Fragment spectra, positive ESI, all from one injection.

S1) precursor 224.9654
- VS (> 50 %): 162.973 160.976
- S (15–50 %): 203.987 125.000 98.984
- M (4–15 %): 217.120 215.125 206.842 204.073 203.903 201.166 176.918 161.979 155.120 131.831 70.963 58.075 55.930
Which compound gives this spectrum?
Reads as inorganic or metal-containing ion. Confidence 0.80. Elutes at 13.8 min.

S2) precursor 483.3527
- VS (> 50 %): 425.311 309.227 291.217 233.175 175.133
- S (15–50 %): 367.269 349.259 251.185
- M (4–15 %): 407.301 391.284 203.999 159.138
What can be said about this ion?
[M+H]+ of C24H50O9; best candidate, uncertain: PPG (8), CC(O)COC(C)COC(C)COC(C)COC(C)COC(C)COC(C)COC(C)CO. Confidence 0.65. Elutes at 14.4 min.
Candidates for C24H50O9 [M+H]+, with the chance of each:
PPG (8), CC(O)COC(C)COC(C)COC(C)COC(C)COC(C)COC(C)COC(C)CO: 65%
OCCCOCCCOCCCOCCCOCCCOCCCOCCCOCCCO: 6%
not listed: 29%
Annotated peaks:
159.138 = C9H19O2+
175.133 = C9H19O3+
233.175 = C12H25O4+
251.185 = C12H27O5+
291.217 = C15H31O5+
309.227 = C15H33O6+
349.259 = C18H37O6+
367.269 = C18H39O7+
407.301 = C21H43O7+ loss of C3H8O2
425.311 = C21H45O8+ loss of C3H6O

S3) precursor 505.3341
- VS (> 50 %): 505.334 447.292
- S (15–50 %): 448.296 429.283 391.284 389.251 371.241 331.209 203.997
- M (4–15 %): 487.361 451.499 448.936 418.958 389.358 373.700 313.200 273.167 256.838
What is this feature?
Tentatively PPG (8), CC(O)COC(C)COC(C)COC(C)COC(C)COC(C)COC(C)COC(C)CO or a related isomer (C24H50O9, [M+Na]+). This ion alone may not settle the call. Confidence 0.67. Elutes at 14.5 min.
Annotated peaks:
273.167 = C12H26NaO5+
331.209 = C15H32NaO6+
371.241 = C18H36NaO6+
389.251 = C18H38NaO7+
429.283 = C21H42NaO7+ loss of C3H8O2
447.292 = C21H44NaO8+ loss of C3H6O
505.334 = C24H50NaO9+ (precursor)

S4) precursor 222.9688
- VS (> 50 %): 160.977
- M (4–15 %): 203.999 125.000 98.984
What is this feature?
Composition C4H10Cl2O4P+; not identified further. May be an in-source fragment. Elutes at 14.6 min.

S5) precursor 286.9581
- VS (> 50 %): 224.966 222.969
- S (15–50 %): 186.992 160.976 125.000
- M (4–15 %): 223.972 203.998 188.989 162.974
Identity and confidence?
Reads as inorganic or metal-containing ion. Confidence 0.80. Elutes at 14.8 min.

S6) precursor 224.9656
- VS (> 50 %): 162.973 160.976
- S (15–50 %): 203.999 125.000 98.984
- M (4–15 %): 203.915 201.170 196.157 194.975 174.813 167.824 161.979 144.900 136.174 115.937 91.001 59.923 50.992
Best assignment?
Reads as inorganic or metal-containing ion. Confidence 0.80. Elutes at 15.0 min.

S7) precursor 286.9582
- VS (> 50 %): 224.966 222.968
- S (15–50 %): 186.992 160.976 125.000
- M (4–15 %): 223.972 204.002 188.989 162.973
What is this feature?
Ion formula probably C6H13Cl3O4P+. What was isolated is the M+2 isotope of that ion. Confidence 0.87. Elutes at 15.6 min.

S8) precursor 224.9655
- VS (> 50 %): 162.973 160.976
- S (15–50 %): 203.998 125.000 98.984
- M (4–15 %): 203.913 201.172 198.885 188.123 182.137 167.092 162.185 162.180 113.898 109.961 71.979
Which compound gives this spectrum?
Reads as inorganic or metal-containing ion. Confidence 0.80. Elutes at 15.6 min.

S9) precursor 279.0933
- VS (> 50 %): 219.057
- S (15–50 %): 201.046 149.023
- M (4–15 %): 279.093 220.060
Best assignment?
Ion formula probably C18H16OP+. Much of the strong signal is not assigned to this ion. Elutes at 15.6 min.

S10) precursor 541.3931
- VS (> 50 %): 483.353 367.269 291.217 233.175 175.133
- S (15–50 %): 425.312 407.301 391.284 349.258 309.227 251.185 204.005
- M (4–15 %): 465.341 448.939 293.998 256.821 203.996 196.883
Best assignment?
[M+H]+ of C27H56O10, probably PPG (9), CC(O)COC(C)COC(C)COC(C)COC(C)COC(C)COC(C)COC(C)COC(C)CO. Confidence 0.72. Elutes at 15.8 min.
Candidates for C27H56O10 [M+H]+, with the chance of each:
PPG (9), CC(O)COC(C)COC(C)COC(C)COC(C)COC(C)COC(C)COC(C)COC(C)CO: 72%
not listed: 28%
Annotated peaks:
175.133 = C9H19O3+
233.175 = C12H25O4+
251.185 = C12H27O5+
291.217 = C15H31O5+
309.227 = C15H33O6+
349.258 = C18H37O6+
367.269 = C18H39O7+
407.301 = C21H43O7+
425.312 = C21H45O8+
465.341 = C24H49O8+ loss of C3H8O2
483.353 = C24H51O9+ loss of C3H6O

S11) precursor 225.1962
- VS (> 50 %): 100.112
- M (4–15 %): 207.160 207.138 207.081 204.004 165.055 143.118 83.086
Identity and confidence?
[M+H]+ of C13H24N2O, probably Dicyclohexylurea, O=C(NC1CCCCC1)NC1CCCCC1. Confidence 0.78. Elutes at 15.9 min.
Candidates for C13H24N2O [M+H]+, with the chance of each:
Dicyclohexylurea, O=C(NC1CCCCC1)NC1CCCCC1: 78%
not listed: 22%
Annotated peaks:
83.086 = C6H11+ (*C1CCCCC1)
100.112 = C6H14N+ (*NC1CCCCC1)
143.118 = C7H15N2O+ (*NC(=O)NC1CCCCC1)

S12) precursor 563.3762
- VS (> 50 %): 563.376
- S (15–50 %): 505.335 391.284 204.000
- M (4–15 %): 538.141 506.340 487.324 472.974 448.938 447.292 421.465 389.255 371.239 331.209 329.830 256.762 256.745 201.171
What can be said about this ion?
Ion formula probably C27H56NaO10+. This scan alone may not settle the call. Elutes at 16.1 min.

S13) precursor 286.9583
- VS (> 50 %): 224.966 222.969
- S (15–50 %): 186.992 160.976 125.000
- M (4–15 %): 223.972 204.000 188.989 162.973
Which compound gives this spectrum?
Ion formula probably C6H13Cl3O4P+. What was isolated is the M+2 isotope of that ion. Elutes at 16.4 min.

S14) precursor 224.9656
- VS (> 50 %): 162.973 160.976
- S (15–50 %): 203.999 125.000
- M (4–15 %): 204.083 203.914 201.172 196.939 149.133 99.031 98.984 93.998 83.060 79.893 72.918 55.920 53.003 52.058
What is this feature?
Reads as inorganic or metal-containing ion. Confidence 0.80. Elutes at 16.6 min.

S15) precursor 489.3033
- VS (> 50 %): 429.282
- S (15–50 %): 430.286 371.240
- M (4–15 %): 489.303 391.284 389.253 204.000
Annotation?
Ion formula probably C23H46NaO9+. Confidence 0.70. Elutes at 16.6 min.
Annotated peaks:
371.240 = C18H36NaO6+
389.253 = C20H37O7+
429.282 = C21H42NaO7+ loss of C2H4O2
489.303 = C23H46NaO9+ (precursor)

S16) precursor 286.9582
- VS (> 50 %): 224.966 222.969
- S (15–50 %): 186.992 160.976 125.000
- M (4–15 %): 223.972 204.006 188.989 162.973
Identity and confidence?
Composition C6H13Cl3O4P+; not identified further. What was isolated is the M+2 isotope of that ion. Confidence 0.91. Elutes at 17.0 min.

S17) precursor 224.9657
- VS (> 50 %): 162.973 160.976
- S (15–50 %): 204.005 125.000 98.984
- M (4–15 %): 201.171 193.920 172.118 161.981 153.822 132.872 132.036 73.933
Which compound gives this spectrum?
Reads as inorganic or metal-containing ion. Confidence 0.80. Elutes at 17.0 min.

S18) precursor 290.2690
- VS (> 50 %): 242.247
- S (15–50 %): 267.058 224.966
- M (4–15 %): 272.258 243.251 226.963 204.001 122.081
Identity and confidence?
Ion formula probably C16H36NO3+. This scan alone may not settle the call. Confidence 0.84. Elutes at 17.6 min.
Annotated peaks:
122.081 = C4H12NO3+
242.247 = C15H32NO+ loss of CH4O2
272.258 = C16H34NO2+ loss of H2O

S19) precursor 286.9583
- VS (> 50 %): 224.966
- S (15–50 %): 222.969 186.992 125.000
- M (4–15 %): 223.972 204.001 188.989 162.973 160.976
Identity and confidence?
Ion formula probably C6H13Cl3O4P+. What was isolated is the M+2 isotope of that ion. Elutes at 17.6 min.

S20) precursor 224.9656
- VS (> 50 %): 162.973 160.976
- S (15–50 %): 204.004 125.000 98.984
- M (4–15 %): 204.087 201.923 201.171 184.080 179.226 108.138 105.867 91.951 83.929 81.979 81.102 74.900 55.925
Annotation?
Reads as inorganic or metal-containing ion. Confidence 0.80. Elutes at 17.7 min.

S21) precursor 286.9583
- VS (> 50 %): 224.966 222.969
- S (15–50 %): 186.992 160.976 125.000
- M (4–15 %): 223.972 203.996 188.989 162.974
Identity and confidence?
Ion formula probably C6H13Cl3O4P+. What was isolated is the M+2 isotope of that ion. Elutes at 18.1 min.

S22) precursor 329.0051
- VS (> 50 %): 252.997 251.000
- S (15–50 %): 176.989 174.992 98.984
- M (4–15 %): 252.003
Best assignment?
Ion formula probably C9H19Cl3O4P+. What was isolated is the M+2 isotope of that ion. Elutes at 18.3 min.

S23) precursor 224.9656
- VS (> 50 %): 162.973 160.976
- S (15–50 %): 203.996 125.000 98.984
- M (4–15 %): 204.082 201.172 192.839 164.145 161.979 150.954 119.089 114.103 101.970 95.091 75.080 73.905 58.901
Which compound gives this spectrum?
Reads as inorganic or metal-containing ion. Confidence 0.80. Elutes at 18.8 min.

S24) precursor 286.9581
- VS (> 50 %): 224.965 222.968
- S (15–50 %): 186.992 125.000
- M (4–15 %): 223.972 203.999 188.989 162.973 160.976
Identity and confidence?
Ion formula probably C6H13Cl3O4P+. What was isolated is the M+2 isotope of that ion. Confidence 0.86. Elutes at 19.0 min.

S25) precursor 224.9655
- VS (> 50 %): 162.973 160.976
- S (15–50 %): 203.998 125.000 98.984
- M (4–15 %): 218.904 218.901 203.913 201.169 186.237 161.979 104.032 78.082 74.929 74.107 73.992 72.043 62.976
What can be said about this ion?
Reads as inorganic or metal-containing ion. Confidence 0.80. Elutes at 19.3 min.

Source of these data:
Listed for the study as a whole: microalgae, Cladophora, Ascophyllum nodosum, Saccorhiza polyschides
Acquired on: LTQ Orbitrap
Extract: ethyl acetate
Material: microalgal culture extract
Strain: CCAP 66-15
Data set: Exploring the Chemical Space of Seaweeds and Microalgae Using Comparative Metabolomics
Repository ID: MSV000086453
